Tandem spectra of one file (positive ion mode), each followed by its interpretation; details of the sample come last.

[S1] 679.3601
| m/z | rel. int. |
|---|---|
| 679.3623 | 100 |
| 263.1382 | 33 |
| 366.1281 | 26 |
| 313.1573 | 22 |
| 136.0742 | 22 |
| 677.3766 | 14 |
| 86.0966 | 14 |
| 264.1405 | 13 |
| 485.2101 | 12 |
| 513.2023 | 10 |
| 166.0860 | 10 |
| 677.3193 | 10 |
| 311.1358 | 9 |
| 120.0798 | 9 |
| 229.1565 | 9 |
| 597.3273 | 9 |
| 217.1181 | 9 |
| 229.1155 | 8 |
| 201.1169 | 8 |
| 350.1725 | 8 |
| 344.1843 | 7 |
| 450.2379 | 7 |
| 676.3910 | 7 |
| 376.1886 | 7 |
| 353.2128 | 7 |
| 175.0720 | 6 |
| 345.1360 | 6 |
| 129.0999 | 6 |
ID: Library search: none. No confident formula. By mass alone: 120.0798 C8H10N+, 86.0966 C5H12N+. tR 253 s.

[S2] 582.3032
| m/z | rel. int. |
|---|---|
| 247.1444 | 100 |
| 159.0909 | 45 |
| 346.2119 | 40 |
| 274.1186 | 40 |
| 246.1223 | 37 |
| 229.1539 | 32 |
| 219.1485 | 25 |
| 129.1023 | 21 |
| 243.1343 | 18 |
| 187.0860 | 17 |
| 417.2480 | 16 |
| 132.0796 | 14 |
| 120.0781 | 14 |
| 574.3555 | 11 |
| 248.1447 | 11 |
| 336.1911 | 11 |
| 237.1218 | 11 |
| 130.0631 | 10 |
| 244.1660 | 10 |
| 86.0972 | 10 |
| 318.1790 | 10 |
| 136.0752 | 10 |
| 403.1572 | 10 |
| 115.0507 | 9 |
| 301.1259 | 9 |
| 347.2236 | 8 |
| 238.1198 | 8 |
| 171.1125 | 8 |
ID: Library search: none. No confident formula. By mass alone: 159.0909 C10H11N2+, 132.0796 C9H10N+, 129.1023 C6H13N2O+, 86.0972 C5H12N+. tR 253 s.

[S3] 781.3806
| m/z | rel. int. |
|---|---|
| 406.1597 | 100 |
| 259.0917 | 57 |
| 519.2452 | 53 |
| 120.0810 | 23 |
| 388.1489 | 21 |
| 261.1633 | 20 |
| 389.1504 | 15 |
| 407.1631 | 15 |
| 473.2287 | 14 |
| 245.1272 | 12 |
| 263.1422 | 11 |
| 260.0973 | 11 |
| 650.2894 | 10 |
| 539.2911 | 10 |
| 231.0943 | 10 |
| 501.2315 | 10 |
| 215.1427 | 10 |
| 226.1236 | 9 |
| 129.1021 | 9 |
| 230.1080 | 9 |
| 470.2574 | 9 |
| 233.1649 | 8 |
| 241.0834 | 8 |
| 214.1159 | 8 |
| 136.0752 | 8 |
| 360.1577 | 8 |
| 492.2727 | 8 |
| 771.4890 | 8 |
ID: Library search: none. No confident formula. By mass alone: 120.0810 C8H10N+. tR 268 s.

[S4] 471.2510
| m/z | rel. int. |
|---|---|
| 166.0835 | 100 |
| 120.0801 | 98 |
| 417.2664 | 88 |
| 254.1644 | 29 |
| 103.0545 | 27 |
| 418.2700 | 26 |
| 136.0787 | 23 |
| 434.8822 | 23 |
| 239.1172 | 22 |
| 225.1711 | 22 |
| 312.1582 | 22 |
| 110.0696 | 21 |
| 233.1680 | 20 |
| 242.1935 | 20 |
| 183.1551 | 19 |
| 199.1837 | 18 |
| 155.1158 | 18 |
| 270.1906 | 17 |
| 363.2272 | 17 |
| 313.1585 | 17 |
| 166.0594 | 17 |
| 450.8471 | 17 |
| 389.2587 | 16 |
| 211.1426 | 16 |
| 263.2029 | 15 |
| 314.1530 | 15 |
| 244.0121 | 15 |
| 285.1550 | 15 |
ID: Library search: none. No confident formula. By mass alone: 120.0801 C8H10N+, 103.0545 C8H7+. tR 277 s.

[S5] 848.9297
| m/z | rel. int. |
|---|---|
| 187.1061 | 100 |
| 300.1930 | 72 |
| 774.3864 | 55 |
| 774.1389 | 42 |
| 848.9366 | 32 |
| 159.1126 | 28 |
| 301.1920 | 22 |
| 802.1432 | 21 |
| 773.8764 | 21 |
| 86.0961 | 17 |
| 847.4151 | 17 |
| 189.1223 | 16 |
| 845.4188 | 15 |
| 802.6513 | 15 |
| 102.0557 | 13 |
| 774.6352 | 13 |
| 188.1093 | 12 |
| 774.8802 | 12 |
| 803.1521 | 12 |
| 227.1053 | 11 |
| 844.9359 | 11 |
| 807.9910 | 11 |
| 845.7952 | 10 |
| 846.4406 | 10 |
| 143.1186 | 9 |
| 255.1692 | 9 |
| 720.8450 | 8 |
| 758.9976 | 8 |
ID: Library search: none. No confident formula. By mass alone: 102.0557 C4H8NO2+, 86.0961 C5H12N+. tR 279 s.

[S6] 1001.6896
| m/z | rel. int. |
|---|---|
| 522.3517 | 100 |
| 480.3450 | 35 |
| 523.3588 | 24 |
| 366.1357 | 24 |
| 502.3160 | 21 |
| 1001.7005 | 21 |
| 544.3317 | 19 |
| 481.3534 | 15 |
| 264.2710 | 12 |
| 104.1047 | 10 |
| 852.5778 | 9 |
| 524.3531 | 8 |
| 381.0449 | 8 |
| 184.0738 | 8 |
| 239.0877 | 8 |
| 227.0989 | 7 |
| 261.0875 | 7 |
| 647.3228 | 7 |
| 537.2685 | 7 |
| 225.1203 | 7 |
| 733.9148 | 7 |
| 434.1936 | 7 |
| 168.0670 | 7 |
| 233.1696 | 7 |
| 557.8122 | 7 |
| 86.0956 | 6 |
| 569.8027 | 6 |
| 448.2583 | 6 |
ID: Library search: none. No confident formula. By mass alone: 86.0956 C5H12N+. tR 419 s.

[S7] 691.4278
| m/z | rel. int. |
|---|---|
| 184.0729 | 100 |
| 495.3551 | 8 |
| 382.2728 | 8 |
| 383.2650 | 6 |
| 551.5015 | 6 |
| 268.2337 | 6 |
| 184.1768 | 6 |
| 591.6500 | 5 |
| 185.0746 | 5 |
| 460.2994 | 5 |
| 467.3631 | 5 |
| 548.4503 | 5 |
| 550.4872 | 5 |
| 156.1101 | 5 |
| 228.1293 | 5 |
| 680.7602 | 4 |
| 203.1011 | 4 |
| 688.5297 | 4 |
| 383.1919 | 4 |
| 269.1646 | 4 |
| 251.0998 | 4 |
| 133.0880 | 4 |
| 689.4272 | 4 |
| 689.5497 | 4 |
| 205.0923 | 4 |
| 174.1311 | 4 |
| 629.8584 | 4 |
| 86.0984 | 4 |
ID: Likely the lipid PS 28:3 (C34H60NO10P, [M+NH4]+). (p = 0.75). tR 451 s.
Annotated peaks: 548.4503 C30H62NO7+ (loss of C4H2NO3P) | 467.3631 C28H52O3P+ | 460.2994 C20H47NO8P+ | 203.1011 C8H15N2O4+

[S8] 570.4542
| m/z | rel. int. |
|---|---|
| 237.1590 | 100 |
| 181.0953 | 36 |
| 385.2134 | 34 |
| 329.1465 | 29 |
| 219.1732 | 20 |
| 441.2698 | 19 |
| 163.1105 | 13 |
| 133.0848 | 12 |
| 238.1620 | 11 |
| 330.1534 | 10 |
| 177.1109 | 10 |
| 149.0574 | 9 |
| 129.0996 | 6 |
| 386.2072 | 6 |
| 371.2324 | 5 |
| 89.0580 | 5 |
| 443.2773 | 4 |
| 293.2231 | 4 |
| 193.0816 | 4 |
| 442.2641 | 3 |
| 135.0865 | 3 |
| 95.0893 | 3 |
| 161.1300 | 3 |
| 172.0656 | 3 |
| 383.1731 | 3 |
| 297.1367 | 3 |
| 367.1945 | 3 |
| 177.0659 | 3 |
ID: Ion formula probably C29H64NO9+. This spectrum alone may not be enough to confirm it. tR 474 s.

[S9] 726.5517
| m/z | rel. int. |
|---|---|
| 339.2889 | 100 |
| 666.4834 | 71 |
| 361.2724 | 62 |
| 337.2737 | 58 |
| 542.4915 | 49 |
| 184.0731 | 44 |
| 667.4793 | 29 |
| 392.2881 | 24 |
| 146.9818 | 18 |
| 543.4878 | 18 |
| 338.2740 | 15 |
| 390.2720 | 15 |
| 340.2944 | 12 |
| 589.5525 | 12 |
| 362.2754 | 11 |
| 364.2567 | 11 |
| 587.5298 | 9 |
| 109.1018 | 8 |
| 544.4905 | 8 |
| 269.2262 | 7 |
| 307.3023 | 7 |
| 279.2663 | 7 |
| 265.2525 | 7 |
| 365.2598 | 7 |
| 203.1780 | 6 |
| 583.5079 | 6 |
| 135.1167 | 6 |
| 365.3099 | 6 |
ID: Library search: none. No confident formula. Neutral losses: C3H9N to 667.4793. By mass alone: 135.1167 C10H15+, 109.1018 C8H13+. tR 559 s.

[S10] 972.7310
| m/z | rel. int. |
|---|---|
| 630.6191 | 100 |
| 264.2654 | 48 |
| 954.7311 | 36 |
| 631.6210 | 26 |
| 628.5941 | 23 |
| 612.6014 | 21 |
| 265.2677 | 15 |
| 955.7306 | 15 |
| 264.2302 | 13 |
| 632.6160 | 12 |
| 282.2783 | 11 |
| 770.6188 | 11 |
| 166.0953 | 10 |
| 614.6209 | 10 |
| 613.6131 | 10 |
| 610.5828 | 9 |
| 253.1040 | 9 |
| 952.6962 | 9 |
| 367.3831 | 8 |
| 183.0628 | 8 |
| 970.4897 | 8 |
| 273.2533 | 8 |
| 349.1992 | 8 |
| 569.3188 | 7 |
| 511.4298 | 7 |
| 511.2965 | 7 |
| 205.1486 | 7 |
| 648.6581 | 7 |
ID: The ion is C54H102NO13+. A better scan would help confirm this. tR 671 s.

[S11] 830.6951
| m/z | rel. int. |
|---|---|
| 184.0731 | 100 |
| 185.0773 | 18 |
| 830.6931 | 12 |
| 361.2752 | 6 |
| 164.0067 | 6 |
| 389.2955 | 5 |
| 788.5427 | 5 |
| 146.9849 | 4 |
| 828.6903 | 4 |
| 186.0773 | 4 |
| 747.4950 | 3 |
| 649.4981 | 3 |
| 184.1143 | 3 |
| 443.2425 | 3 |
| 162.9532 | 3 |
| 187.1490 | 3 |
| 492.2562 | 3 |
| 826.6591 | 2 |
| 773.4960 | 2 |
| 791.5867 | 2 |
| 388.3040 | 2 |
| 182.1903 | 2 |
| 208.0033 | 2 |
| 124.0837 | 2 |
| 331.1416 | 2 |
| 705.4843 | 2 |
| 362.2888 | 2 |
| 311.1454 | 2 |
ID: Likely the lipid PC O-40:1 (C48H96NO7P, [M+H]+). (p = 0.75). tR 693 s.

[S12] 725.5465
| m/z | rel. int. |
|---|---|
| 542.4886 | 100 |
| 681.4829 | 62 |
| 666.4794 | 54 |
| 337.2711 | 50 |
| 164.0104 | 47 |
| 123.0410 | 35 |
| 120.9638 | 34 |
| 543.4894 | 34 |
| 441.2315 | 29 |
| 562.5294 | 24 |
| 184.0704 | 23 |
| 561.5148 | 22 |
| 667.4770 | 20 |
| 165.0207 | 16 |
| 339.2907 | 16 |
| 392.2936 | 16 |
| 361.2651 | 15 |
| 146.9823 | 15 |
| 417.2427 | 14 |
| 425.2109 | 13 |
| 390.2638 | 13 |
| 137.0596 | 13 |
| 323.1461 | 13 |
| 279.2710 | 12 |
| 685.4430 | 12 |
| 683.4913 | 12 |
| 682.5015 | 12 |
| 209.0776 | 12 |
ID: Ion formula probably C40H79NaO7P+. This ion alone may not settle the call. tR 726 s.

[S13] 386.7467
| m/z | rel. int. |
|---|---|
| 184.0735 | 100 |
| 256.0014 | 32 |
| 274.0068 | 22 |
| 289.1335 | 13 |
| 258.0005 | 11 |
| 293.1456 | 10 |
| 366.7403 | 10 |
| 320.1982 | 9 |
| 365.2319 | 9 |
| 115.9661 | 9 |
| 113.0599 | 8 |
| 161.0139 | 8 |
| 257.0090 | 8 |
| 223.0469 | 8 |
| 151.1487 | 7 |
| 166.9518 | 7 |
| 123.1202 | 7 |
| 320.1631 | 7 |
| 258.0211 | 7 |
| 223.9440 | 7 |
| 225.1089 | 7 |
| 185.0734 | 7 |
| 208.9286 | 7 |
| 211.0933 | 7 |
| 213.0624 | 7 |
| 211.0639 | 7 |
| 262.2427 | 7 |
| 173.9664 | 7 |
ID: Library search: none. No confident formula. By mass alone: 151.1487 C11H19+, 113.0599 C6H9O2+. tR 800 s.

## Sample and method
Organism: Homo sapiens
Mass spectrometer: maXis
Study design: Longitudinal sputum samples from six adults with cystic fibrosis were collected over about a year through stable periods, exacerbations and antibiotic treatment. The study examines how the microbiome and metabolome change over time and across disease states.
Sample metadata: material: sputum; clinical group: cystic fibrosis; method: Bruker maXis Impact II, C18 reversed-phase LC-MS/MS; extract: ethyl acetate and methanol
Dataset: Longitudinal CF Sputum Samples
